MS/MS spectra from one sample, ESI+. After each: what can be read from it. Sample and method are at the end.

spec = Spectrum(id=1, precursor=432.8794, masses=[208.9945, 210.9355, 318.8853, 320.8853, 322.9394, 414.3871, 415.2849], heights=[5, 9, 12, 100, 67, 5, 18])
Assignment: Likely inorganic or metal-containing ion. Confidence 0.80. RT = 4707 s

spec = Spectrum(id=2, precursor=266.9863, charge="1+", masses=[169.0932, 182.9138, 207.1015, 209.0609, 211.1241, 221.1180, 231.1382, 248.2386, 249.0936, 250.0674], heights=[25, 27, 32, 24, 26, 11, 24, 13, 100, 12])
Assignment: Likely inorganic or metal-containing ion. A better scan would help confirm this. Confidence 0.78. RT = 4709 s

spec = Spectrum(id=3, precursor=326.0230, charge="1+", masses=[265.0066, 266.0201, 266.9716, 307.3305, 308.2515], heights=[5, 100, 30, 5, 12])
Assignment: Likely inorganic or metal-containing ion. A better scan would help confirm this. Confidence 0.78. RT = 4740 s

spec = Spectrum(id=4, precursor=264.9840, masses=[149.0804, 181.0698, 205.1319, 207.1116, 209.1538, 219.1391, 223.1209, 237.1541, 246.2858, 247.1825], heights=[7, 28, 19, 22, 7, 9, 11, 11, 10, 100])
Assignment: Likely inorganic or metal-containing ion. A better scan would help confirm this. Confidence 0.78. RT = 4763 s

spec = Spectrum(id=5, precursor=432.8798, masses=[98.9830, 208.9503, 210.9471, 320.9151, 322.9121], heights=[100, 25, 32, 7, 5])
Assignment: Likely inorganic or metal-containing ion. Confidence 0.80. RT = 4767 s

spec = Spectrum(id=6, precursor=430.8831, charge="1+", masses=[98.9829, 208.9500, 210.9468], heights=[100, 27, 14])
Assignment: Likely inorganic or metal-containing ion. Confidence 0.80. RT = 4778 s

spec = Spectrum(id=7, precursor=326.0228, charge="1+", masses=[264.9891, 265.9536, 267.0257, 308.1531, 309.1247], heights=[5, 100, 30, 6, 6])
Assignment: Likely inorganic or metal-containing ion. A better scan would help confirm this. Confidence 0.78. RT = 4801 s

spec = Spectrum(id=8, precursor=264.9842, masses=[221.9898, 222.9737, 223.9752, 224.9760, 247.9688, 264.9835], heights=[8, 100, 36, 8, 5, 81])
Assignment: Likely inorganic or metal-containing ion. Confidence 0.80. RT = 4822 s

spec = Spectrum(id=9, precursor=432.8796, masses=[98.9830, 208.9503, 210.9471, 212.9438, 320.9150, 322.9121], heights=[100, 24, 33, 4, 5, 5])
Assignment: Likely inorganic or metal-containing ion. Confidence 0.80. RT = 4829 s

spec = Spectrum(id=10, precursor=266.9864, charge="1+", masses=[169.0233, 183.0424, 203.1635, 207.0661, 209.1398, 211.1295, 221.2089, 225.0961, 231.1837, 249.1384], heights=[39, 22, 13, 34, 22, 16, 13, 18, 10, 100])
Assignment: Likely inorganic or metal-containing ion. A better scan would help confirm this. Confidence 0.78. RT = 4831 s

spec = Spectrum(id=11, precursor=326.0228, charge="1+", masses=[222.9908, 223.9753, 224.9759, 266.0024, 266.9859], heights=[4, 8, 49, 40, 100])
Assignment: Likely inorganic or metal-containing ion. Confidence 0.80. RT = 4862 s

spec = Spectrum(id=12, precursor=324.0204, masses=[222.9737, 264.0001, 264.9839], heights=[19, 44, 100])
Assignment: Likely inorganic or metal-containing ion. A better scan would help confirm this. Confidence 0.75. RT = 4863 s

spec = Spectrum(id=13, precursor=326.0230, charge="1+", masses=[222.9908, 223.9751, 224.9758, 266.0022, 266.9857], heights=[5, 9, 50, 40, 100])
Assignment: Likely inorganic or metal-containing ion. Confidence 0.80. RT = 4924 s

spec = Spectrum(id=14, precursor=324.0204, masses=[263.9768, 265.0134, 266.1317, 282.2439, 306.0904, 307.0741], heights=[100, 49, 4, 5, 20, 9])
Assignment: Likely inorganic or metal-containing ion. A better scan would help confirm this. Confidence 0.75. RT = 4926 s

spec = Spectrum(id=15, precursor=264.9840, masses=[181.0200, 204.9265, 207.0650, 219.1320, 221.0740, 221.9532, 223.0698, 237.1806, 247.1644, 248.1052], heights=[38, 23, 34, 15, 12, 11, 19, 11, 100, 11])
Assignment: Likely inorganic or metal-containing ion. A better scan would help confirm this. Confidence 0.78. RT = 4947 s

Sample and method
Organism: Homo sapiens
MS platform: LTQ Orbitrap Velos
Treatment: pandemic H1N1 influenza virus (Cal04)
Method: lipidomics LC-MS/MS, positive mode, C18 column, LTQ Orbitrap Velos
Strain: Calu-3
Material: cultured lung cells, lipid extract
Extract: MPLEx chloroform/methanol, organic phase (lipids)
Time: 7 h
Dataset: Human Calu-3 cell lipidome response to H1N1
Keywords: omics, lipidomics, H7N9
